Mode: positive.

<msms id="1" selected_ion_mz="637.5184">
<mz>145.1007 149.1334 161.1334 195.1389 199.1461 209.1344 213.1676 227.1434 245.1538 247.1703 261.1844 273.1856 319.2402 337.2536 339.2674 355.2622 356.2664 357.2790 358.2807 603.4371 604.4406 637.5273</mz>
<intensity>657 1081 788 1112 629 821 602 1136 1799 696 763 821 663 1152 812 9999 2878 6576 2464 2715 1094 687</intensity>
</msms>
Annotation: Ion formula C42H69O4+; adduct and structure open. tR 602 s.

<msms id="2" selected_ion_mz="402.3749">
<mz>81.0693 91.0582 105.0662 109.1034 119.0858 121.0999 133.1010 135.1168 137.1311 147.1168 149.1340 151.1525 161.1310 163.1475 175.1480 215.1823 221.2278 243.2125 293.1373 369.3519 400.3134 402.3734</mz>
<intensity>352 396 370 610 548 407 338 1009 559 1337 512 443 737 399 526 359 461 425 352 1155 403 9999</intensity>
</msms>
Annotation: Ion formula C27H48NO+; adduct and structure open. A better scan would help confirm this. tR 604 s.

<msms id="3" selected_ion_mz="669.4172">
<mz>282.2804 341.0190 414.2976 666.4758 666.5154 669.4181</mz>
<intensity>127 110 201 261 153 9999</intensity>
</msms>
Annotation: Tentative composition C34H62NaO11+. Another ion of the same compound would help confirm this. tR 596 s.

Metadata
Species: Homo sapiens
Acquired on: maXis
Study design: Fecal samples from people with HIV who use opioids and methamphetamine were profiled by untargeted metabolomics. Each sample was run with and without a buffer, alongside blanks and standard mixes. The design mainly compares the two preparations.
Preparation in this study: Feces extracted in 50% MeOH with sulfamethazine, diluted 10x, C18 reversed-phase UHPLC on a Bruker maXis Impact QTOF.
Material: feces
Clinical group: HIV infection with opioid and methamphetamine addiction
Method: C18 RP-UHPLC, Bruker maXis Impact
Treatment: with buffer
Extract: 50% methanol
Title: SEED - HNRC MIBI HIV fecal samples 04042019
Keywords: CMI, SEED, HIV, fecal, Human
Accession: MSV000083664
